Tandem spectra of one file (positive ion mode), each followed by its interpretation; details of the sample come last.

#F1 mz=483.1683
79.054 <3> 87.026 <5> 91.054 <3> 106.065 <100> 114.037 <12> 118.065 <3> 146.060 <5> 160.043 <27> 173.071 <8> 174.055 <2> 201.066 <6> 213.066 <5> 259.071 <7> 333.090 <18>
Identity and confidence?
Tentatively CC1(C)SC2C(NC(=O)C(NC(=O)C(N)c3ccccc3)c3ccccc3)C(=O)N2C1C(=O)O or a related isomer (C24H26N4O5S, [M+H]+). Likely class: Peptidomimetics. (p = 0.52). Observed at 8.8 min.
Possible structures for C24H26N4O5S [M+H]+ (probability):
- CC1(C)SC2C(NC(=O)C(NC(=O)C(N)c3ccccc3)c3ccccc3)C(=O)N2C1C(=O)O (0.33)
- CC1(C)SC2C(NC(=O)C(N)c3ccccc3)C(=O)N2C1C(=O)NC(C(=O)O)c1ccccc1 (0.08)
- none of these (0.59)

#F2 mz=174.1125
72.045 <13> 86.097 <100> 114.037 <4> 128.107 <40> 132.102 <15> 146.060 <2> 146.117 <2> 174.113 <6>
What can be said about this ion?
Tentatively N-acetyl-l-leucine, CC(=O)NC(CC(C)C)C(=O)O or a related isomer (C8H15NO3, [M+H]+). Likely class: Carboxylic acids and derivatives. (p = 0.62). Observed at 8.3 min.
Possible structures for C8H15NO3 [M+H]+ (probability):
- N-acetyl-l-leucine, CC(=O)NC(CC(C)C)C(=O)O (0.62)
- N-Acetyl-allo-isoleucine, CCC(C)C(NC(C)=O)C(=O)O (0.06)
- N-acetyl-d-norleucine, CCCCC(NC(C)=O)C(=O)O (0.06)
- none of these (0.26)

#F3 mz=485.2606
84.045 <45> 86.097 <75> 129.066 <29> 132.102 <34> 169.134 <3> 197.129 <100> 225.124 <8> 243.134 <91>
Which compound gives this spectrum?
Best ion formula, uncertain: C22H37N4O8+. Likely class: Carboxylic acids and derivatives. (p = 0.90). Observed at 8.6 min.

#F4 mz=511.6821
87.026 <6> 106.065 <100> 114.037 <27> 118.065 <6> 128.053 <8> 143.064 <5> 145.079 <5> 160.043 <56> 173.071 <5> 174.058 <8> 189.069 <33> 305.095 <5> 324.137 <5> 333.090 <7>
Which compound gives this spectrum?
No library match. Formula: undetermined. Fragments with one fitting formula: 118.065 C8H8N+, 106.065 C7H8N+. Observed at 8.8 min.

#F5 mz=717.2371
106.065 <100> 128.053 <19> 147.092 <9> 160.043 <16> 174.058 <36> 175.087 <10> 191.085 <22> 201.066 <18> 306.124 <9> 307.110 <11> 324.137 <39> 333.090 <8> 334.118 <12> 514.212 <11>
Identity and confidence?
Main product ions: 174.058 C7H12NO2S+, 128.053 C6H10NS+, 106.065 C7H8N+. Likely formula C32H40N6O9S2 ([M+H]+, ion C32H41N6O9S2+). Likely class: Carboxylic acids and derivatives. (p = 0.86). Observed at 8.9 min.
Possible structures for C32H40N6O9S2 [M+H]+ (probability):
- CC1(C)SC(CN(C(=O)O)C(=O)C(NC(=O)C(NC(=O)C(N)c2ccccc2)C2NC(C(=O)O)C(C)(C)S2)c2ccccc2)NC1C(=O)O (0.32)
- CC1(C)SC(C(NC(=O)C(NC(=O)C(NC(=O)C(N)c2ccccc2)C2NC(C(=O)O)C(C)(C)S2)c2ccccc2)C(=O)O)NC1C(=O)O (0.27)
- none of these (0.41)

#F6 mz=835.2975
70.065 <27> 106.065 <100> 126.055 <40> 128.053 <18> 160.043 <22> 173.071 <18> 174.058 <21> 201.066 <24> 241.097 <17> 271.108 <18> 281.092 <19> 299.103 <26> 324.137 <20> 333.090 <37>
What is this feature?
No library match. Formula: undetermined. Fragments with one fitting formula: 126.055 C6H8NO2+, 106.065 C7H8N+, 70.065 C4H8N+. Possible markers: 70.065 (proline immonium). Observed at 8.5 min.

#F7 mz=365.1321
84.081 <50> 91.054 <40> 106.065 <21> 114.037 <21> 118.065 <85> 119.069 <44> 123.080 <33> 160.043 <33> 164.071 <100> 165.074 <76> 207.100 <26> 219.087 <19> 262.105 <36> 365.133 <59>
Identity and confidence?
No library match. Formula: undetermined. Fragments with one fitting formula: 123.080 C8H11O+, 118.065 C8H8N+, 106.065 C7H8N+, 91.054 C7H7+, 84.081 C5H10N+. Possible markers: 91.054 (benzyl or tropylium), 84.081 (lysine or pipecolate immonium). Observed at 8.8 min.

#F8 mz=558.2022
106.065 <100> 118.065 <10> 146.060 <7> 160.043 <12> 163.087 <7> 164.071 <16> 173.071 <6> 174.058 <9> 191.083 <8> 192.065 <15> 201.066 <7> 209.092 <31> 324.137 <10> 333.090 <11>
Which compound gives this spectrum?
Peaks explained: 209.092 C10H13N2O3+, 164.071 C9H10NO2+, 106.065 C7H8N+. Likely formula C26H31N5O7S ([M+H]+, ion C26H32N5O7S+). (p = 0.86). Observed at 8.9 min.
Possible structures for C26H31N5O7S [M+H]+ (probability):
- CC1(C)SC(C(NC(=O)C(N)c2ccccc2)C(=O)NC(C(=O)NCC(=O)O)c2ccccc2)NC1C(=O)O (in silico) (0.20)
- none of these (0.80)

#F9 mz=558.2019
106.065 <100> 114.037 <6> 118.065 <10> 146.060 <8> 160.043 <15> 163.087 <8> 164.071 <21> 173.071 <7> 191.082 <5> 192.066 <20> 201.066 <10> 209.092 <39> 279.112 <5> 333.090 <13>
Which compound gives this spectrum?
Fragments: 209.092 C10H13N2O3+, 164.071 C9H10NO2+, 106.065 C7H8N+. Likely formula C26H31N5O7S ([M+H]+, ion C26H32N5O7S+). (p = 0.86). Observed at 8.3 min.
Possible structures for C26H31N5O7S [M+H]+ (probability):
- CC1(C)SC(C(NC(=O)C(N)c2ccccc2)C(=O)NC(C(=O)NCC(=O)O)c2ccccc2)NC1C(=O)O (in silico) (0.20)
- none of these (0.80)

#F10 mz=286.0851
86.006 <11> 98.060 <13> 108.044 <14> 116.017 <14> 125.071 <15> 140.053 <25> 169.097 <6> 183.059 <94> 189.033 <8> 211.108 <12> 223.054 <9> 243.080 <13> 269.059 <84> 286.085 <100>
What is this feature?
Best ion formula, uncertain: C11H16N3O4S+. (p = 0.50). Observed at 8.5 min.

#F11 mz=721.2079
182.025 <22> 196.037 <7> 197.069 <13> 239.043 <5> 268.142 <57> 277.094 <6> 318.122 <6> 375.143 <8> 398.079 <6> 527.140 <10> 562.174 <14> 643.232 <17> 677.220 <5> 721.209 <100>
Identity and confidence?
Likely CC1(C)SC(C(NC(=O)C(N)c2ccccc2)C(=O)NC(C(=O)NC2C(=O)N3C2SC(C)(C)C3C(=O)O)c2ccccc2)NC1C(=O)O or a close isomer (C32H38N6O8S2, [M+Na]+). Likely class: Peptidomimetics. (p = 0.76). Observed at 8.8 min.
Possible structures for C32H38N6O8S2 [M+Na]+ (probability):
- CC1(C)SC(C(NC(=O)C(N)c2ccccc2)C(=O)NC(C(=O)NC2C(=O)N3C2SC(C)(C)C3C(=O)O)c2ccccc2)NC1C(=O)O (0.76)
- none of these (0.24)

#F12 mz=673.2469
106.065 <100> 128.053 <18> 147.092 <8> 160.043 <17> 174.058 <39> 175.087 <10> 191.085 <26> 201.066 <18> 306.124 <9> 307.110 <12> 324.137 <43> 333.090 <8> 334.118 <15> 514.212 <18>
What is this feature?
Tentatively CC1(C)SC(CNC(=O)C(NC(=O)C(NC(=O)C(N)c2ccccc2)C2NC(C(=O)O)C(C)(C)S2)c2ccccc2)NC1C(=O)O or a related isomer (C31H40N6O7S2, [M+H]+). Likely class: Carboxylic acids and derivatives. (p = 0.52). Observed at 8.9 min.
Possible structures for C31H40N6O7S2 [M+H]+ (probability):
- CC1(C)SC(CNC(=O)C(NC(=O)C(NC(=O)C(N)c2ccccc2)C2NC(C(=O)O)C(C)(C)S2)c2ccccc2)NC1C(=O)O (0.41)
- none of these (0.59)

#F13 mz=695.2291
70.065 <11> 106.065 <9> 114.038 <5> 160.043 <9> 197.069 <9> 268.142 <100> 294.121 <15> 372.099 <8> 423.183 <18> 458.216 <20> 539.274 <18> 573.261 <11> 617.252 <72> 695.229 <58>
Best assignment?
Likely formula C31H40N6O7S2 ([M+Na]+, ion C31H40N6NaO7S2+). Likely class: Carboxylic acids and derivatives. (p = 0.88). Observed at 8.6 min.
Possible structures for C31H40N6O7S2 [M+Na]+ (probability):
- CC1(C)SC(CNC(=O)C(NC(=O)C(NC(=O)C(N)c2ccccc2)C2NC(C(=O)O)C(C)(C)S2)c2ccccc2)NC1C(=O)O (0.48)
- CN(C(=O)C(NC(=O)C(NC(=O)C(N)c1ccccc1)C1NC(C(=O)O)C(C)(C)S1)c1ccccc1)C1NC(C(=O)O)C(C)(C)S1 (0.07)
- none of these (0.45)

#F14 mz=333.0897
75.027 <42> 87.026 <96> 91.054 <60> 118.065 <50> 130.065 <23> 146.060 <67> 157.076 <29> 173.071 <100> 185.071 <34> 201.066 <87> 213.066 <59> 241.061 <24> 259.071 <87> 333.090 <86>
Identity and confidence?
Best ion formula, uncertain: C16H17N2O4S+. (p = 0.69). Observed at 8.7 min.

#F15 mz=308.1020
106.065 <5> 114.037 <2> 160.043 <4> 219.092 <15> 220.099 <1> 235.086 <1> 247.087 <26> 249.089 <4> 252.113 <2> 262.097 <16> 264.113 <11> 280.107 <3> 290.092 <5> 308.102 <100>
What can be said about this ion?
Best ion formula, uncertain: C17H14N3O3+. A better scan would help confirm this. (p = 0.79). Observed at 8.3 min.

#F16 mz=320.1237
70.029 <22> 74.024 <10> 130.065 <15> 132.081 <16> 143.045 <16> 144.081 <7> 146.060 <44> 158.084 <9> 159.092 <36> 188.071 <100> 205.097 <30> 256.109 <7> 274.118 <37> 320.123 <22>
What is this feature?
Main product ions: 274.118 C14H16N3O3+, 188.071 C11H10NO2+, 146.060 C9H8NO+. Tentatively NC(CC(=O)NC(Cc1c[nH]c2ccccc12)C(=O)O)C(=O)O or a related isomer (C15H17N3O5, [M+H]+). Likely class: Carboxylic acids and derivatives. (p = 0.52). Observed at 8.3 min.
Possible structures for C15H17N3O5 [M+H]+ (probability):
- NC(CC(=O)NC(Cc1c[nH]c2ccccc12)C(=O)O)C(=O)O (0.40)
- aspartyltryptophan, NC(CC(=O)O)C(=O)NC(Cc1c[nH]c2ccccc12)C(=O)O (0.21)
- none of these (0.39)

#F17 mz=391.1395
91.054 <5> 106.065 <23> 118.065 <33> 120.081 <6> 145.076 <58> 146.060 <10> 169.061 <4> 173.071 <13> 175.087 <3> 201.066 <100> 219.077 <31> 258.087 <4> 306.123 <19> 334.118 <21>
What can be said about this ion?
Fragments: 201.066 C11H9N2O2+, 145.076 C9H9N2+. Best ion formula, uncertain: C21H19N4O4+. (p = 0.88). Observed at 8.8 min.

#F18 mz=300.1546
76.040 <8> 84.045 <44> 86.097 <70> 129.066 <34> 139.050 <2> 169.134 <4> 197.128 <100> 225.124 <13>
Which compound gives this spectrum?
Fragment formulas: 197.128 C10H17N2O2+, 86.097 C5H12N+. Likely formula C13H21N3O5 ([M+H]+, ion C13H22N3O5+). (p = 0.80). Observed at 8.4 min.

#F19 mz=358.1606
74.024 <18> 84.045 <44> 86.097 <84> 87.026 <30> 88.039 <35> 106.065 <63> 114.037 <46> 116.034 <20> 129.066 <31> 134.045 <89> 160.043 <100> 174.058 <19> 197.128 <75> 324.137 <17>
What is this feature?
Best ion formula, uncertain: C15H24N3O7+. The call may need more than this one scan. (p = 0.60). Observed at 8.9 min.

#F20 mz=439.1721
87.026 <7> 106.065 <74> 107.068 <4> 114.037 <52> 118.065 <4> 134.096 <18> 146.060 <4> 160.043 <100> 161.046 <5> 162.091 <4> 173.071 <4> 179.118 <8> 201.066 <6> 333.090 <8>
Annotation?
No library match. Tentative formulas, best first: C21H31N2O4S2+ (score 0.28, explains 88%). Fragments with one fitting formula: 134.096 C9H12N+, 106.065 C7H8N+. Observed at 9.0 min.

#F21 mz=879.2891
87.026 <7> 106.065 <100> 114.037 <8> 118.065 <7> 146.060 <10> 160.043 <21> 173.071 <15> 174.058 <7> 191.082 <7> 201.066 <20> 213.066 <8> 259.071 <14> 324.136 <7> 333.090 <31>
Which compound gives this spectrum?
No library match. Formula: undetermined. Fragments with one fitting formula: 118.065 C8H8N+, 106.065 C7H8N+. Observed at 8.4 min.

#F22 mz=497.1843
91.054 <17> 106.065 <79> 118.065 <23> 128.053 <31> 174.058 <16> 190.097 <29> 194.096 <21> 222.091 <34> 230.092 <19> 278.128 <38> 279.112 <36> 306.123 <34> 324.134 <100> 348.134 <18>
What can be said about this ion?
Best ion formula, uncertain: C25H29N4O5S+. (p = 0.63). Observed at 8.4 min.

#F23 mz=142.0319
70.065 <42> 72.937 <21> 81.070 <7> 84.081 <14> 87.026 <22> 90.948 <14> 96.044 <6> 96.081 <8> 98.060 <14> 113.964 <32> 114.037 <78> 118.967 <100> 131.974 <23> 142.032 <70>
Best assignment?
Best ion formula, uncertain: C6H8NOS+. Observed at 8.8 min.

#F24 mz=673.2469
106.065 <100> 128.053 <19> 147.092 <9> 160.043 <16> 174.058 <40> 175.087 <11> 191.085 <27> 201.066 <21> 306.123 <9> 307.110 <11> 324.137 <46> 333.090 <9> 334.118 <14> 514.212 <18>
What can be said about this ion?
Assigned ions: 514.212 C25H32N5O5S+, 174.058 C7H12NO2S+, 128.053 C6H10NS+, 106.065 C7H8N+. Tentatively CC1(C)SC(CNC(=O)C(NC(=O)C(NC(=O)C(N)c2ccccc2)C2NC(C(=O)O)C(C)(C)S2)c2ccccc2)NC1C(=O)O or a related isomer (C31H40N6O7S2, [M+H]+). Likely class: Carboxylic acids and derivatives. (p = 0.52). Observed at 8.4 min.
Possible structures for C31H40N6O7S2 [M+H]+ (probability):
- CC1(C)SC(CNC(=O)C(NC(=O)C(NC(=O)C(N)c2ccccc2)C2NC(C(=O)O)C(C)(C)S2)c2ccccc2)NC1C(=O)O (0.41)
- none of these (0.59)

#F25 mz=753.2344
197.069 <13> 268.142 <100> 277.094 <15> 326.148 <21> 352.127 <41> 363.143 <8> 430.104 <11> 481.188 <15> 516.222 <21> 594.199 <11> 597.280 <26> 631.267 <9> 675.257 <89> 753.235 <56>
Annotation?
Likely formula C33H42N6O9S2 ([M+Na]+, ion C33H42N6NaO9S2+). Likely class: Carboxylic acids and derivatives. This ion alone may not settle the call. (p = 0.84). Observed at 8.7 min.

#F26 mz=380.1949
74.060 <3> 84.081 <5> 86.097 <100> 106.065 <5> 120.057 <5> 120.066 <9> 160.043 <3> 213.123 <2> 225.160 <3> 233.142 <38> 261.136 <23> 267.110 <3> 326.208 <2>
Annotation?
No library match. Formula: undetermined. Fragments with one fitting formula: 120.066 C4H10NO3+, 106.065 C7H8N+, 86.097 C5H12N+, 84.081 C5H10N+. Possible markers: 86.097 (leucine or isoleucine immonium). Observed at 8.3 min.

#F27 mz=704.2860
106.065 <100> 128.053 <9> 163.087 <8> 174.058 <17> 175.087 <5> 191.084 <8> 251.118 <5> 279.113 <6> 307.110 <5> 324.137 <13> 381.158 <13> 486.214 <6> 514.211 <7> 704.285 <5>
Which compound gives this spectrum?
Fragments: 175.087 C10H11N2O+, 174.058 C7H12NO2S+, 163.087 C9H11N2O+, 128.053 C6H10NS+, 106.065 C7H8N+. Likely formula C35H41N7O7S ([M+H]+, ion C35H42N7O7S+). (p = 0.77). Observed at 9.0 min.

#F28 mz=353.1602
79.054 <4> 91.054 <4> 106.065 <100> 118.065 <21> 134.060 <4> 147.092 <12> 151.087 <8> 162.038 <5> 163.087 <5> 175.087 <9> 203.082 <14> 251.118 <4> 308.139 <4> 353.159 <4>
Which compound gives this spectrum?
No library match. Tentative formulas, best first: C19H21N4O3+ (score 0.19, explains 84%). Fragments with one fitting formula: 151.087 C8H11N2O+, 147.092 C9H11N2+, 118.065 C8H8N+, 106.065 C7H8N+. Observed at 8.8 min.

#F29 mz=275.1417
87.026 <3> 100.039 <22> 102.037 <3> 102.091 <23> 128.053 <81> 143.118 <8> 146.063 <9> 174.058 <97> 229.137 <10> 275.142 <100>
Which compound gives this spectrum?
Best ion formula, uncertain: C12H23N2O3S+. Likely class: Carboxylic acids and derivatives. (p = 0.61). Observed at 8.7 min.

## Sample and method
Organism or sample type: Ampelomyces
Instrument: Q Exactive
Study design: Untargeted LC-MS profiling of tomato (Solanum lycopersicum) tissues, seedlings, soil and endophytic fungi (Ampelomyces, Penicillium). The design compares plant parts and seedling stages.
Time: 1 month
Extract: methanol-water (1:1)
Method: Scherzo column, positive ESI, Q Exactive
Material: fungal Filtrate
Dataset: Tomato Endophyte Positive Mode
Repository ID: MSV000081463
